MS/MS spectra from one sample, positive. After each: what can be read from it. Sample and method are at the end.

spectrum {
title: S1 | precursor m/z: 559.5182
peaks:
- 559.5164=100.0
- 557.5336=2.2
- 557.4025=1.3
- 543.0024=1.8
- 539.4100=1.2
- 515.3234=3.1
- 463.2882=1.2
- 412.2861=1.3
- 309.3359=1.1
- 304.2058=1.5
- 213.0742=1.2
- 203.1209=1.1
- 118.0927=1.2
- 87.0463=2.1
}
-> Ion formula probably C34H68N2NaO2+. This ion alone may not settle the call. It comes off at 10.4 min.

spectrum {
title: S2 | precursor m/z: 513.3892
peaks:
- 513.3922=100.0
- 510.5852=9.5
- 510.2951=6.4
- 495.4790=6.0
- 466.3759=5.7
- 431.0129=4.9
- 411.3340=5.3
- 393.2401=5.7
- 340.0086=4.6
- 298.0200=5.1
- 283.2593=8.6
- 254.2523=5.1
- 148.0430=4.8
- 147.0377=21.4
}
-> Ion formula probably C33H53O4+. This scan alone may not settle the call. It comes off at 10.1 min.

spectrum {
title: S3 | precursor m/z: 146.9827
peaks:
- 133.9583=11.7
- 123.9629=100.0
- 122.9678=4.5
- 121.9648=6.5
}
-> Reads as inorganic or metal-containing ion. It comes off at 10.3 min.

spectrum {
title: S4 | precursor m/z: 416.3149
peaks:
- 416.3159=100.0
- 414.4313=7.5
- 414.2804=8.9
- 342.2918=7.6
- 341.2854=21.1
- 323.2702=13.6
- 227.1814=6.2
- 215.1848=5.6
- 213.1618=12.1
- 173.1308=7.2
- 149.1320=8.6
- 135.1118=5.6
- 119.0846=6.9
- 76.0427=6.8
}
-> Composition C26H42NO3+; not identified further. It comes off at 10.3 min.

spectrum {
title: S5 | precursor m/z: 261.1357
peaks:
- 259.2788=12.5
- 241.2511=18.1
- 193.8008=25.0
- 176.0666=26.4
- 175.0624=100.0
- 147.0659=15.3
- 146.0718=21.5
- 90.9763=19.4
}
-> Formula candidates: C13H17N4O2+ (58% of fragment height). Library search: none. It comes off at 10.5 min.

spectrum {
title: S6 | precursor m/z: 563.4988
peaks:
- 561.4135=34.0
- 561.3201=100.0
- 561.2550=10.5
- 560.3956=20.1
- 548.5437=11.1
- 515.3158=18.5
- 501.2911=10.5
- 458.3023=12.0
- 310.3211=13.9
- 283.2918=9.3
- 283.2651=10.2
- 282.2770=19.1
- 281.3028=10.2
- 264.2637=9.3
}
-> Ion formula probably C36H67O4+. This scan alone may not settle the call. Some main peaks are unassigned, so the spectrum may be mixed. It comes off at 10.3 min.

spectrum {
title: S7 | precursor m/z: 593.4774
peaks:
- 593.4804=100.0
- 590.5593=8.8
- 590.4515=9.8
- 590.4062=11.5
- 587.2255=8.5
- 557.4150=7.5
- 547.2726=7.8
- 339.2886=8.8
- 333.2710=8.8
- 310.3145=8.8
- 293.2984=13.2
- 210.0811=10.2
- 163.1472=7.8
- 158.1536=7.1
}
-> Ion formula probably C36H65O6+. This scan alone may not settle the call. It comes off at 10.2 min.

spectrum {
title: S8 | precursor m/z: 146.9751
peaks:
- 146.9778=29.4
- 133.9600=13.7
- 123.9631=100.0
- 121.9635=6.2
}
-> Reads as inorganic or metal-containing ion. It comes off at 10.4 min.

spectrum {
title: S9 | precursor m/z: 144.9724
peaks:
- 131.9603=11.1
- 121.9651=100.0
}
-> Reads as inorganic or metal-containing ion. This scan alone may not settle the call. It comes off at 10.3 min.

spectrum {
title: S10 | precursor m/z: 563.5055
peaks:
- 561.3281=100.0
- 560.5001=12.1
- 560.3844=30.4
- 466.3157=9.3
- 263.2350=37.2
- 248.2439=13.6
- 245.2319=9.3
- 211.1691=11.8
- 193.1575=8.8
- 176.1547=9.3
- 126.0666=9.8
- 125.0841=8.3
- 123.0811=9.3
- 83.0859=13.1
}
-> Composition C36H67O4+; not identified further. This scan alone may not settle the call. Some main peaks are unassigned, so the spectrum may be mixed. It comes off at 10.3 min.

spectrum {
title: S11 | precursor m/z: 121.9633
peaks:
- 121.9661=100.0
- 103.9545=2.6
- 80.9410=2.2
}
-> Reads as inorganic or metal-containing ion. This scan alone may not settle the call. It comes off at 10.2 min.

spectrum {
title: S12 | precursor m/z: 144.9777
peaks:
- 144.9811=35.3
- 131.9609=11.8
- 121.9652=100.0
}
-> Reads as inorganic or metal-containing ion. It comes off at 10.1 min.

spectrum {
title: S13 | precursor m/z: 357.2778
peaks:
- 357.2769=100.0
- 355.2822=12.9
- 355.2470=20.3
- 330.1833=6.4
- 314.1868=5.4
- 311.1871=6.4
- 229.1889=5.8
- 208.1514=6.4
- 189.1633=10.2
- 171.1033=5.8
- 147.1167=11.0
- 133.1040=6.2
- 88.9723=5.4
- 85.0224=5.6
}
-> Composition C24H37O2+; not identified further. This scan alone may not settle the call. It comes off at 10.2 min.

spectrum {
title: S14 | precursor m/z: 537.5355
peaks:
- 537.5374=50.2 C34H69N2O2+ precursor
- 300.3028=4.5
- 299.3036=18.6 C18H39N2O+
- 283.2831=19.9
- 282.2783=100.0 C18H36NO+
- 281.2914=17.2 C18H37N2+
}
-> Tentatively N-[2-(hexadecanoylamino)ethyl]hexadecanamide, CCCCCCCCCCCCCCCC(=O)NCCNC(=O)CCCCCCCCCCCCCCC or a related isomer (C34H68N2O2, [M+H]+). Likely class: Fatty Acyls. It comes off at 10.5 min.
Structure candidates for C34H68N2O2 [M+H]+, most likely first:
- N-[2-(hexadecanoylamino)ethyl]hexadecanamide, CCCCCCCCCCCCCCCC(=O)NCCNC(=O)CCCCCCCCCCCCCCC (0.68)
- none of these (0.32)

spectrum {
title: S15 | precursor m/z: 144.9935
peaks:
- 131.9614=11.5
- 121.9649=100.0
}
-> Reads as inorganic or metal-containing ion. It comes off at 10.4 min.

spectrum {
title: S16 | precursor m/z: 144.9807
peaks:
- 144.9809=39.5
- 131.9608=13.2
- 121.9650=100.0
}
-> Ion formula probably C2H7ClO3P+. This scan alone may not settle the call. Some main peaks are unassigned, so the spectrum may be mixed. It comes off at 10.2 min.

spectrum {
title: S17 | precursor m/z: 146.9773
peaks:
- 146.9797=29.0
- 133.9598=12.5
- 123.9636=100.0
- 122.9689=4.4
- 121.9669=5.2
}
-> Reads as inorganic or metal-containing ion. It comes off at 10.2 min.

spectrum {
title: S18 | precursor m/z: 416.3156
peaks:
- 416.3132=100.0 C26H42NO3+ precursor
- 342.2917=7.4
- 341.2794=27.0 C24H37O+
- 324.2784=6.9
- 323.2783=12.4
- 201.1596=6.8
- 199.1515=7.0
- 189.1658=7.3
- 177.1269=11.5 C12H17O+
- 175.1454=12.8 C13H19+
- 151.1117=7.2 C10H15O+
- 121.0965=7.3
- 119.0842=13.8 C9H11+
- 76.0400=17.9 C2H6NO2+
}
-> [M+H-H2O]+ of C26H43NO4; best candidate, uncertain: Glycolithocholic acid, CC(CCC(=O)NCC(=O)O)C1CCC2C3CCC4CC(O)CCC4(C)C3CCC12C. Likely class: Steroids and steroid derivatives. It comes off at 9.8 min.
Structure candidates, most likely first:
- Glycolithocholic acid, CC(CCC(=O)NCC(=O)O)C1CCC2C3CCC4CC(O)CCC4(C)C3CCC12C as [M+H-H2O]+ (0.63)
- CC(CCC(=O)NCC(=O)O)C1CCC2C3CCC4CC=CCC4(C)C3CCC12C as [M+H]+ (in silico) (0.03)
- none of these (0.34)

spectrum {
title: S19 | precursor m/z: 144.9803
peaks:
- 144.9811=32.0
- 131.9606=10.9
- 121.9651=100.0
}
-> Ion formula probably C2H7ClO3P+. This scan alone may not settle the call. Some main peaks are unassigned, so the spectrum may be mixed. It comes off at 9.8 min.

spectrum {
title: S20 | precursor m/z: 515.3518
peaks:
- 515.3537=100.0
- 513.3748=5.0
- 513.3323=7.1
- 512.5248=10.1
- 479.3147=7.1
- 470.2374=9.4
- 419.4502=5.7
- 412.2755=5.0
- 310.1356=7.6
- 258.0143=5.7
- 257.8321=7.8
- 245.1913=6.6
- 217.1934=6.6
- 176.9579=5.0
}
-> Ion formula probably C28H51O8+. This scan alone may not settle the call. It comes off at 9.9 min.

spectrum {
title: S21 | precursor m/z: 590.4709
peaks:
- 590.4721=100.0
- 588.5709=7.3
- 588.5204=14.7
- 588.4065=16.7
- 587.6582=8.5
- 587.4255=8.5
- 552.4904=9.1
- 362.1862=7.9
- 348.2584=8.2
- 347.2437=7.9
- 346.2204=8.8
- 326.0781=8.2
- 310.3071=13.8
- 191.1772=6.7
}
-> Ion formula probably C36H64NO5+. This scan alone may not settle the call. It comes off at 9.7 min.

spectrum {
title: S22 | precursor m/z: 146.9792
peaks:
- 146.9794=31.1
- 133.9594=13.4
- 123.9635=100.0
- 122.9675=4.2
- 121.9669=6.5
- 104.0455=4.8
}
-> Reads as inorganic or metal-containing ion. It comes off at 9.8 min.

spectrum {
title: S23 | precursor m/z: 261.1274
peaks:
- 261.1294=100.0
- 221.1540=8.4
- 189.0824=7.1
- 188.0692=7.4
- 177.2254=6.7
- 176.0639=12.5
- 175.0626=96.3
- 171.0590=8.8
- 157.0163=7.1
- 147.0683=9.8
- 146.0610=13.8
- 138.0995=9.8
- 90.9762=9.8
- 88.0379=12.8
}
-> Ion formula probably C19H17O+. This scan alone may not settle the call. It comes off at 9.9 min.

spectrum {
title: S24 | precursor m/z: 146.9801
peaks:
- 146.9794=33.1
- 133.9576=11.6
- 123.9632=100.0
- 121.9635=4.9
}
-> Reads as inorganic or metal-containing ion. It comes off at 10.1 min.

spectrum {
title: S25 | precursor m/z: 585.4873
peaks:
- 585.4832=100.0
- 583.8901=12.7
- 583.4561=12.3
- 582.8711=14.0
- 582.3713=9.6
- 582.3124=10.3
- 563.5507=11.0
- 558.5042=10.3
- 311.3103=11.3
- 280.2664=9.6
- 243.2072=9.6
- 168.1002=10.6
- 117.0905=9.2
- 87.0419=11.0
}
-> Composition C36H66NaO4+; not identified further. This ion alone may not settle the call. It comes off at 10.3 min.

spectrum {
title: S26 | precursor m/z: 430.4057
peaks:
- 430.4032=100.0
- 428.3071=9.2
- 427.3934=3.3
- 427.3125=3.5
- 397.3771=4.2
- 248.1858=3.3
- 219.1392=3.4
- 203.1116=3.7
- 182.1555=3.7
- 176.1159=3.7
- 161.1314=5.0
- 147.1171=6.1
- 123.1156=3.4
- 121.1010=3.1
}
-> Ion formula probably C29H52NO+. This scan alone may not settle the call. It comes off at 9.9 min.

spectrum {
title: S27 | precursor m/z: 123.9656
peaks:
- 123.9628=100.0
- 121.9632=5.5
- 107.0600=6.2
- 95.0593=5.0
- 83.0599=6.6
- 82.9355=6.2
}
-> Reads as inorganic or metal-containing ion. This scan alone may not settle the call. It comes off at 10.3 min.

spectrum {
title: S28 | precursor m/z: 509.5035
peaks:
- 509.5043=100.0 C32H65N2O2+ precursor
- 507.5266=12.6
- 506.5346=31.0
- 488.4177=7.8
- 283.2823=9.2
- 282.2776=35.0 C18H36NO+
- 281.2975=19.7
- 272.2695=8.2
- 271.2737=20.8 C16H35N2O+
- 256.2544=7.6
- 255.2530=13.0
- 254.2473=57.7 C16H32NO+
- 253.2624=27.5 C16H33N2+
- 226.2168=12.4 C14H28NO+
}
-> Ion formula probably C32H65N2O2+. This scan alone may not settle the call. It comes off at 9.7 min.
Structure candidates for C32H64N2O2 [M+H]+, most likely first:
- N-[2-(tetradecanoylamino)ethyl]hexadecanamide, CCCCCCCCCCCCCCCC(=O)NCCNC(=O)CCCCCCCCCCCCC (0.09)
- N-[4-(tetradecanoylamino)butyl]tetradecanamide, CCCCCCCCCCCCCC(=O)NCCCCNC(=O)CCCCCCCCCCCCC (0.03)
- none of these (0.88)

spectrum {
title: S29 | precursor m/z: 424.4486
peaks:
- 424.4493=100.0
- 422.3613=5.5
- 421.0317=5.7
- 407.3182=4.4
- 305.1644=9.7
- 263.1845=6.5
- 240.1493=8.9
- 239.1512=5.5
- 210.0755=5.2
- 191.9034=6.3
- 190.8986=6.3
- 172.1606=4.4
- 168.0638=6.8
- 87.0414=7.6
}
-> Ion formula probably C28H58NO+. This scan alone may not settle the call. It comes off at 10.0 min.

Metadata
Source: Homo sapiens
Mass spectrometer: maXis
Preparation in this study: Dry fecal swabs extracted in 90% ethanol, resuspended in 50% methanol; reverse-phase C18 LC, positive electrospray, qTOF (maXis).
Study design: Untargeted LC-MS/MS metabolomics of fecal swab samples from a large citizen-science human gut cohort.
Clinical group: unhealthy (not otherwise specified)
Material: feces
Extract: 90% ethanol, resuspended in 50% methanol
Project: AmericanGut3K dataset
